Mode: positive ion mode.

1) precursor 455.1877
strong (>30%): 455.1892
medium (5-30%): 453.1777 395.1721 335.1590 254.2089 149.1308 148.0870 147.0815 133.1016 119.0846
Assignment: Low-mass fragments fit 148.0870 C8H10N3+, 133.1016 C10H13+. Retention time: 364 s.

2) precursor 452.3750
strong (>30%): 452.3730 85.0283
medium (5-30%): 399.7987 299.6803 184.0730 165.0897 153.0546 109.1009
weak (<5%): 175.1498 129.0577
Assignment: Low-mass fragments fit 153.0546 C8H9O3+, 109.1009 C8H13+, 85.0283 C4H5O2+. Retention time: 522 s.

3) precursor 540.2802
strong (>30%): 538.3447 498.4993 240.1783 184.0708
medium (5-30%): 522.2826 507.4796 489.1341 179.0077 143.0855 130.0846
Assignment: Low-mass fragments fit 143.0855 C11H11+. Retention time: 419 s.

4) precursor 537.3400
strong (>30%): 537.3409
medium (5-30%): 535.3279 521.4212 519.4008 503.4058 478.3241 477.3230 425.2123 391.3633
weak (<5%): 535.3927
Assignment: Tentative composition C28H50NaO8+. Retention time: 631 s.

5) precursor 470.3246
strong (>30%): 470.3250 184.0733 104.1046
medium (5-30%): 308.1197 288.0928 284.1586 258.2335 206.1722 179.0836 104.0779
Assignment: Tentative composition C22H49NO7P+. Retention time: 403 s.

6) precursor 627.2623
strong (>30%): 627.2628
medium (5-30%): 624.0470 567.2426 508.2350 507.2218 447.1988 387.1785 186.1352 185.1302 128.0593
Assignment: Tentative composition C28H44NaO14+. Retention time: 399 s.

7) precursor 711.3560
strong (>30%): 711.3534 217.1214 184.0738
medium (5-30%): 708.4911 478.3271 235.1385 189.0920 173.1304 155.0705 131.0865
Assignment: Low-mass fragments fit 155.0705 C8H11O3+. Retention time: 540 s.

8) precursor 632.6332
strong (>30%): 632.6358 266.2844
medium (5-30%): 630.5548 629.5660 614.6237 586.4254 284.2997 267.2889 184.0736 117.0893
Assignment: Tentative composition C42H82NO2+. Confidence 0.79. Retention time: 830 s.
Peaks:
266.2844: C18H36N+
614.6237: C42H80NO+ (loss of H2O)
632.6358: C42H82NO2+ (precursor)

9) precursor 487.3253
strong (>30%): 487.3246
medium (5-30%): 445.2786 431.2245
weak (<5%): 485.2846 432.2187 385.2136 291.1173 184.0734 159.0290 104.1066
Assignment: Precursor loses C3H6 to 445.2786. Low-mass fragments fit 159.0290 C6H7O5+, 104.1066 C5H14NO+. Possible markers: 104.1066 (choline). Retention time: 425 s.

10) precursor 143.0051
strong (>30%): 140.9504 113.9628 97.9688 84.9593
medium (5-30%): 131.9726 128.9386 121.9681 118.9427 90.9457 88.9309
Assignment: Likely inorganic or metal-containing ion. Confidence 0.65. Retention time: 898 s.

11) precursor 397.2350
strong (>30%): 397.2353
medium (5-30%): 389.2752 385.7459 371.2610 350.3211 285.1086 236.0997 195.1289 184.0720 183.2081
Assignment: No confident match or formula. Retention time: 563 s.

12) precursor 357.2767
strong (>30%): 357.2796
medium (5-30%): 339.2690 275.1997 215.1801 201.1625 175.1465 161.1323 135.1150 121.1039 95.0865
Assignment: Low-mass fragments fit 161.1323 C12H17+. Retention time: 421 s.

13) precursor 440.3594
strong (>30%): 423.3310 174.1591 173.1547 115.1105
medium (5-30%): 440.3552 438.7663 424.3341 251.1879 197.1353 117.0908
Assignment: Low-mass fragments fit 117.0908 C6H13O2+. Retention time: 452 s.

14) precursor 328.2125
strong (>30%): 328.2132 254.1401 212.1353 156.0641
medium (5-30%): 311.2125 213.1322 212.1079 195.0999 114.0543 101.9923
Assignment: Unknown. Retention time: 401 s.

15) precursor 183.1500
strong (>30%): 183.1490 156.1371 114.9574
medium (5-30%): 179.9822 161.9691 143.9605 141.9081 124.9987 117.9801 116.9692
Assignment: No annotation. Retention time: 860 s.

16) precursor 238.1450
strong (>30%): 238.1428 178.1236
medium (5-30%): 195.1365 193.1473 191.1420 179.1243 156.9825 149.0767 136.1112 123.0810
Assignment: Precursor loses C2H4O2 to 178.1236. Low-mass fragments fit 123.0810 C8H11O+. Retention time: 366 s.

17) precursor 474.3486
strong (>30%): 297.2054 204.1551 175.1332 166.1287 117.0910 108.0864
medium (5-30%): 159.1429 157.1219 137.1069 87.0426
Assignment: Low-mass fragments fit 117.0910 C6H13O2+. Retention time: 550 s.

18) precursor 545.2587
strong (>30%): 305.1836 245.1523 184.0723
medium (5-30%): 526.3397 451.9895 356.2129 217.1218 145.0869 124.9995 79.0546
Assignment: Low-mass fragments fit 79.0546 C6H7+. Retention time: 404 s.

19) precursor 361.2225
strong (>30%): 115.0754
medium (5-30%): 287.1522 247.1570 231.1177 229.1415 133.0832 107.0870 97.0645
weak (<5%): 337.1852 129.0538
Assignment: Tentative composition C18H33O7+. Confidence 0.67. Retention time: 324 s.
Peaks:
97.0645: C6H9O+
115.0754: C6H11O2+
129.0538: C6H9O3+

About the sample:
Sample origin: Homo sapiens
Instrument: maXis 4G
Preparation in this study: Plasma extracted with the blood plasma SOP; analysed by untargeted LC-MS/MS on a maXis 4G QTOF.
Clinical group: healthy
Material: blood plasma
Title: Nobel twin study blood plasma
Repository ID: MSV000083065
